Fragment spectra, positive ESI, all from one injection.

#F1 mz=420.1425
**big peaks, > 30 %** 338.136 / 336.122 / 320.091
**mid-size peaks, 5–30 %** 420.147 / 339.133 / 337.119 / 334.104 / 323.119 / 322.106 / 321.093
Candidate ion formulas, none certain: C22H21F3NO4+ (score 0.87, explains 97%); C16H26N3O8S+ (score 0.08, explains 100%). Top candidate: [M+H]+ of C22H20F3NO4. RT 3.5 min.

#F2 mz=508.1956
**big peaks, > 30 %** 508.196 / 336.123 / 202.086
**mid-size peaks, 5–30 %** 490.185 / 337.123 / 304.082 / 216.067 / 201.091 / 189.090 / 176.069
Neutral losses: H2O to 490.185. Candidate ion formulas, none certain: C28H30NO8+ (score 0.79, explains 91%). Top candidate: [M+H]+ of C28H29NO8. Assuming C28H30NO8+: main product ions: 490.185 C28H28NO7+, 336.123 C20H18NO4+, 304.082 C15H14NO6+, 216.067 C12H10NO3+, 202.086 C12H12NO2+, 201.091 C13H13O2+, 189.090 C12H13O2+, 176.069 C10H10NO2+. RT 3.5 min.

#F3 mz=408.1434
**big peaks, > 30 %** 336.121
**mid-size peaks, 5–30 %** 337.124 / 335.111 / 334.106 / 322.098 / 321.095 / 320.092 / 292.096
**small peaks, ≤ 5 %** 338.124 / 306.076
C23H22NO6+; most likely C23H22NO6 as [M]+. No structure assigned. RT 3.6 min.
Peak assignments: 292.096 C18H14NO3+; 306.076 C18H12NO4+; 320.092 C19H14NO4+; 334.106 C20H16NO4+; 336.121 C20H18NO4+

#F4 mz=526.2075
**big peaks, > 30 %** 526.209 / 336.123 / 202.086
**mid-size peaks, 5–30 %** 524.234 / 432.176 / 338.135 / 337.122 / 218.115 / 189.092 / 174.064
No annotation. RT 3.6 min.

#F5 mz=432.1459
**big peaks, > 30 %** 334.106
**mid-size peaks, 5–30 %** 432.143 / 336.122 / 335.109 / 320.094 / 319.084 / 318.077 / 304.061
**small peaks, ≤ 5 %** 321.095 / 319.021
C25H22NO6+; most likely C25H21NO6 as [M+H]+. No structure assigned. RT 3.6 min.
Candidates for C25H21NO6 [M+H]+, with the chance of each: COc1c(O)ccc2c1C(C1C=C(C)C(=O)O1)N(C)c1c-2ccc2cc3c(cc12)OCO3 (in silico), p=7%; COc1ccc2c(c1OC)C(C1C=C(C)C(=O)O1)Nc1c-2ccc2cc3c(cc12)OCO3 (in silico), p=7%; other, p=86%
Peak assignments: 304.061 C18H10NO4+; 318.077 C19H12NO4+; 320.094 C19H14NO4+; 334.106 C20H16NO4+; 336.122 C20H18NO4+; 432.143 precursor

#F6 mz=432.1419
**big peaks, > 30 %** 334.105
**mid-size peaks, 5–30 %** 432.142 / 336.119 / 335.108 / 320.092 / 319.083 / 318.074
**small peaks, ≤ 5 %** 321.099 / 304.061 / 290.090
C25H22NO6+; most likely C25H21NO6 as [M+H]+. No structure assigned. RT 3.6 min.
Candidates for C25H21NO6 [M+H]+, with the chance of each: COc1c(O)ccc2c1C(C1C=C(C)C(=O)O1)N(C)c1c-2ccc2cc3c(cc12)OCO3 (in silico), p=7%; COc1ccc2c(c1OC)C(C1C=C(C)C(=O)O1)Nc1c-2ccc2cc3c(cc12)OCO3 (in silico), p=7%; other, p=86%
Peak assignments: 304.061 C18H10NO4+; 318.074 C19H12NO4+; 320.092 C19H14NO4+; 334.105 C20H16NO4+; 432.142 precursor

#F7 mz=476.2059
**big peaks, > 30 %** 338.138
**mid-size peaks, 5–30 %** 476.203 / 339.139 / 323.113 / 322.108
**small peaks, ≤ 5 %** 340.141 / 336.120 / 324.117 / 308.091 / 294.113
Candidate ion formulas, none certain: C28H30NO6+ (score 0.51, explains 89%). Top candidate: [M+H]+ of C28H29NO6. Assuming C28H30NO6+: fragments: 338.138 C20H20NO4+, 322.108 C19H16NO4+. RT 3.7 min.

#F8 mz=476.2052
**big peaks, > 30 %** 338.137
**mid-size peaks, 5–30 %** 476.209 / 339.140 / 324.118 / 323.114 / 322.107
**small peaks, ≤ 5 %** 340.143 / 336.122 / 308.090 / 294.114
Candidate ion formulas, none certain: C28H30NO6+ (score 0.44, explains 87%). RT 3.7 min.

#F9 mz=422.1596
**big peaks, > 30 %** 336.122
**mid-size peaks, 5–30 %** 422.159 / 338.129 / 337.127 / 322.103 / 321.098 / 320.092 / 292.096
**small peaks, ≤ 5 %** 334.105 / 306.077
Ion formula probably C24H24NO6+. RT 3.7 min.
Peak assignments: 292.096 C18H14NO3+; 320.092 C19H14NO4+; 334.105 C20H16NO4+; 336.122 C20H18NO4+; 422.159 precursor

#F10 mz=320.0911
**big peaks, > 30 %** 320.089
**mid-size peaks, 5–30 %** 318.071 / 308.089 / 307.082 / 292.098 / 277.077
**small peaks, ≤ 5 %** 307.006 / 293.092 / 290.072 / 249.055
Ion formula probably C19H14NO4+. May be an in-source fragment. RT 3.7 min.
Peak assignments: 249.055 C16H9O3+; 292.098 C18H14NO3+; 320.089 precursor

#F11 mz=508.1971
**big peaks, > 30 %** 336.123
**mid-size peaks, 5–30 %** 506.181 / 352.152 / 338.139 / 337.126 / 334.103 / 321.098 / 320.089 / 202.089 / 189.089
Candidate ion formulas, none certain: C20H34N3O10S+ (score 0.10, explains 100%). RT 3.7 min.

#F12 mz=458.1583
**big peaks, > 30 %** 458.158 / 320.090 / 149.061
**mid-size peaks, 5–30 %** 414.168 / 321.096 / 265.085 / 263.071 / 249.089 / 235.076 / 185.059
Neutral losses: CO2 to 414.168. Candidate ion formulas, none certain: C19H28N3O8S+ (score 0.54, explains 100%). Top candidate: [M+H]+ of C19H27N3O8S. Assuming C19H28N3O8S+: main product ions: 414.168 C18H28N3O6S+, 149.061 C9H9O2+. RT 3.7 min.

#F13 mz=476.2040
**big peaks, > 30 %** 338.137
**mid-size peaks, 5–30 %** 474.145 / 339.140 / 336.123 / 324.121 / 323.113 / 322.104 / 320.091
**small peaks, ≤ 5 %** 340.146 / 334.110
Candidate ion formulas, none certain: C28H30NO6+ (score 0.16, explains 89%). RT 3.7 min.

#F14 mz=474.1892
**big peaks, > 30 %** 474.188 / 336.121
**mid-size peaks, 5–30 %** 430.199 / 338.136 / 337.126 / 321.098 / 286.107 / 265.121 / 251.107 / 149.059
Neutral losses: CO2 to 430.199. Candidate ion formulas, none certain: C28H28NO6+ (score 0.18, explains 100%). RT 3.8 min.

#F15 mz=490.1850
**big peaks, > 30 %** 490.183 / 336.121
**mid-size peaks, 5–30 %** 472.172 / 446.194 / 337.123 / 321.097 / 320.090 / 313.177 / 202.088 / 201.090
Neutral losses: CO2 to 446.194. Candidate ion formulas, none certain: C20H32N3O9S+ (score 0.11, explains 96%). RT 3.8 min.

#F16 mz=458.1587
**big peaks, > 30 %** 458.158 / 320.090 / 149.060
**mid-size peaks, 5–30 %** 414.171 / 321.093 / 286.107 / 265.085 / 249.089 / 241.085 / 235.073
Neutral losses: CO2 to 414.171. Candidate ion formulas, none certain: C19H28N3O8S+ (score 0.11, explains 96%). RT 3.8 min.

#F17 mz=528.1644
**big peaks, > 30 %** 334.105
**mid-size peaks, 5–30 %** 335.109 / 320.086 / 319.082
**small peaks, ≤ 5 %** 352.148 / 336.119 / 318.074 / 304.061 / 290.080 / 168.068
C30H26NO8+; most likely C30H25NO8 as [M+H]+. No structure assigned. Class: Benzophenanthridine alkaloids. This scan alone may not settle the call. RT 3.8 min.
Peak assignments: 290.080 C18H12NO3+; 319.082 C16H15O7+; 334.105 C20H16NO4+

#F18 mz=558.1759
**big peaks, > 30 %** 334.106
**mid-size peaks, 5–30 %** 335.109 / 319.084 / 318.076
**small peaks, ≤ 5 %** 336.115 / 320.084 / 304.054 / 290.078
Candidate ion formulas, none certain: C31H28NO9+ (score 0.15, explains 100%). RT 3.8 min.

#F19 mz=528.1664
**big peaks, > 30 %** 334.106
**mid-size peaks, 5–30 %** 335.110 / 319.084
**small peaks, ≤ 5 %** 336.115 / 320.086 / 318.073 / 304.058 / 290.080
C30H26NO8+; most likely C30H25NO8 as [M+H]+. No structure assigned. Class: Benzophenanthridine alkaloids. RT 3.8 min.
Candidates for C30H25NO8 [M+H]+, with the chance of each: COc1ccc2c(c1OC)C(=O)OC2C1c2c(ccc(O)c2OC)-c2ccc3cc4c(cc3c2N1C)OCO4 (in silico), p=11%; other, p=89%
Peak assignments: 334.106 C20H16NO4+

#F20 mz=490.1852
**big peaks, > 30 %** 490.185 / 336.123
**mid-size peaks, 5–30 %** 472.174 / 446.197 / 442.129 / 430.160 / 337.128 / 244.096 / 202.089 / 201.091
Neutral losses: H2O to 472.174, CO2 to 446.197. Candidate ion formulas, none certain: C21H33NO10P+ (score 0.29, explains 100%). RT 3.9 min.

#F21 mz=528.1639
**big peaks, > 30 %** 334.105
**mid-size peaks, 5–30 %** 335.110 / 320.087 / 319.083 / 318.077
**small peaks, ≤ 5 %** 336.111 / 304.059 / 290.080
C30H26NO8+; most likely C30H25NO8 as [M+H]+. No structure assigned. Class: Benzophenanthridine alkaloids. RT 3.9 min.
Candidates for C30H25NO8 [M+H]+, with the chance of each: COc1ccc2c(c1OC)C(=O)OC2C1c2c(ccc(O)c2OC)-c2ccc3cc4c(cc3c2N1C)OCO4 (in silico), p=11%; other, p=89%
Peak assignments: 318.077 C19H12NO4+; 319.083 C16H15O7+; 334.105 C20H16NO4+

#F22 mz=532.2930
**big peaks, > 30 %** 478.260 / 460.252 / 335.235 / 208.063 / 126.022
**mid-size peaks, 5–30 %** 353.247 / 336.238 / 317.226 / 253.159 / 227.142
Ion formula probably C26H46NO8S+. RT 4.0 min.
Peak assignments: 126.022 C2H8NO3S+; 227.142 C16H19O+; 253.159 C18H21O+; 317.226 C24H29+; 335.235 C24H31O+; 353.247 C24H33O2+; 460.252 C26H38NO4S+; 478.260 C26H40NO5S+

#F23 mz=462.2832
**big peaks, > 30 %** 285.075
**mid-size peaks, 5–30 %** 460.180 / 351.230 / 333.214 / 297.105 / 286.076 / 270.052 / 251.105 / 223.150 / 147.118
Ion formula probably C26H40NO6+. This scan alone may not settle the call. Much of the strong signal is not assigned to this ion. RT 4.0 min.

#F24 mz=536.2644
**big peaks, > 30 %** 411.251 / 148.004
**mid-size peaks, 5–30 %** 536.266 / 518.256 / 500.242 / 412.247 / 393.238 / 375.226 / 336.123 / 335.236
[M+Na]+ of C26H43NO7S; a weak lead is CC(CCC(=O)NCCS(=O)(=O)O)C1CCC2C3C(O)CC4CC(O)CCC4(C)C3CC(=O)C12C or something close to it. Class: Steroids and steroid derivatives. RT 4.0 min.
Peak assignments: 518.256 C26H41NNaO6S+; 536.266 precursor

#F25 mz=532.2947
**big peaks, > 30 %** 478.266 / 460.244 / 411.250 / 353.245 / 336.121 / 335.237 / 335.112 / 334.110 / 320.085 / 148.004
Ion formula probably C26H46NO8S+. Class: Steroids and steroid derivatives. RT 4.0 min.
Candidates for C26H45NO8S [M+H]+, with the chance of each: CC(CCC(=O)NCCS(=O)(=O)O)C1CCC2C3C(O)CC4C(O)C(O)CCC4(C)C3CC(O)C12C, p=6%; CC(CCC(=O)NCCS(=O)(=O)O)C1CCC2C3C(O)C(O)C4CC(O)CCC4(C)C3CC(O)C12C (in silico), p=5%; CCC12CCC(O)CC1C(O)C(O)C1C3CCC(C(C)CCC(=O)NCCS(=O)(=O)O)C3C(O)CC12, p=4%; other, p=85%
Peak assignments: 353.245 C24H33O2+; 478.266 C26H40NO5S+

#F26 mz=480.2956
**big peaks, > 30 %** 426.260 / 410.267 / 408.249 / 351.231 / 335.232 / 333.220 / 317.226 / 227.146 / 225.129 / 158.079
C26H42NO7+; most likely C26H41NO7 as [M+H]+. No structure assigned. Class: Steroids and steroid derivatives. RT 4.1 min.
Peak assignments: 158.079 C7H12NO3+; 225.129 C16H17O+; 317.226 C24H29+; 333.220 C24H29O+; 351.231 C24H31O2+

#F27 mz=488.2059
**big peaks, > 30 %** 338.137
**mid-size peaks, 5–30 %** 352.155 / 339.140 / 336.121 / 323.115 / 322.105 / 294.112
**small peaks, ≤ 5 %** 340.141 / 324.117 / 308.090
Candidate ion formulas, none certain: C29H30NO6+ (score 0.35, explains 94%). RT 4.1 min.

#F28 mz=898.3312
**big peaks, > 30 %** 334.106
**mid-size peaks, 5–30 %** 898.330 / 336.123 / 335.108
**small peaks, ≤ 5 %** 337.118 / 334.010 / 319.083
Ion formula probably C42H60NO16S2+. Another ion of the same compound would help confirm this. RT 4.1 min.
Peak assignments: 334.106 C20H16NO4+; 336.123 C20H18NO4+; 898.330 precursor

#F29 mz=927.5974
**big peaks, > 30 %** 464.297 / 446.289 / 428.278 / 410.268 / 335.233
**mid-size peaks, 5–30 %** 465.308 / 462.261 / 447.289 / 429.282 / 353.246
Ion formula probably C52H83N2O12+. RT 4.3 min.
Peak assignments: 410.268 C26H36NO3+; 428.278 C26H38NO4+

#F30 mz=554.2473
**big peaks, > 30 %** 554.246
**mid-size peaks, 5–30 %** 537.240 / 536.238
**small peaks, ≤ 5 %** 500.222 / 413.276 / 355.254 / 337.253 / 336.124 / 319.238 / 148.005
Ion formula probably C29H36N3O8+. This scan alone may not settle the call. RT 4.3 min.
Peak assignments: 319.238 C19H31N2O2+; 336.124 C20H18NO4+; 337.253 C24H33O+; 500.222 C29H30N3O5+; 536.238 C29H34N3O7+; 554.246 precursor

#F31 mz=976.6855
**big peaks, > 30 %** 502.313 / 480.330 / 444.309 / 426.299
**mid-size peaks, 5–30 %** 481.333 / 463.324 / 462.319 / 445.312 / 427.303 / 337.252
Ion formula probably C54H94N3O12+. Another ion of the same compound would help confirm this. RT 4.9 min.

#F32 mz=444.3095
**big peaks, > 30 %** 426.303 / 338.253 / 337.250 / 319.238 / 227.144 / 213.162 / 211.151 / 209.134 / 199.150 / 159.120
[M+H-2H2O]+ of C27H45NO6; probably Ala-CA, CC(NC(=O)CCC(C)C1CCC2C3C(O)CC4CC(O)CCC4(C)C3CC(O)C12C)C(=O)O or a near isomer. Class: Steroids and steroid derivatives. RT 4.9 min.
Candidates for C27H45NO6 [M+H-2H2O]+, with the chance of each: Ala-CA, CC(NC(=O)CCC(C)C1CCC2C3C(O)CC4CC(O)CCC4(C)C3CC(O)C12C)C(=O)O, p=44%; Cholylsarcosine, CC(CCC(=O)N(C)CC(=O)O)C1CCC2C3C(O)CC4CC(O)CCC4(C)C3CC(O)C12C, p=16%; other, p=40%
Peak assignments: 199.150 C15H19+; 209.134 C16H17+; 213.162 C16H21+; 227.144 C16H19O+; 337.250 C24H33O+; 426.303 C27H40NO3+

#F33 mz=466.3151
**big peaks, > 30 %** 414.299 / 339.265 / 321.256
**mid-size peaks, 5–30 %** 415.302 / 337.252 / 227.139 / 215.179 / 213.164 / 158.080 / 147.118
Ion formula C26H44NO6+; adduct and structure open. Class: Steroids and steroid derivatives. RT 5.1 min.
Peak assignments: 147.118 C11H15+; 158.080 C7H12NO3+; 213.164 C16H21+; 215.179 C16H23+; 321.256 C24H33+; 337.252 C24H33O+; 339.265 C24H35O+

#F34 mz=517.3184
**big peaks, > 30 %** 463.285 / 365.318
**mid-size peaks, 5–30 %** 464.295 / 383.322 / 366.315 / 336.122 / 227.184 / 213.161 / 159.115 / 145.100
C27H49O7S+; most likely C27H48O7S as [M+H]+. No structure assigned. Class: Steroids and steroid derivatives. RT 5.5 min.
Candidates for C27H48O7S [M+H]+, with the chance of each: CC(CCCC(C)C1CCC2C3C(O)CC4CC(O)CCC4(C)C3CC(O)C12C)COS(=O)(=O)O (in silico), p=13%; other, p=87%
Peak assignments: 145.100 C11H13+; 227.184 C14H27S+; 463.285 C27H43O4S+

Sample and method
Source given for the study: animalia
Mass spectrometer: maXis
Preparation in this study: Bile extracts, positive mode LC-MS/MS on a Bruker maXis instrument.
Method: positive mode LC-MS/MS, maXis
Material: bile
Dataset: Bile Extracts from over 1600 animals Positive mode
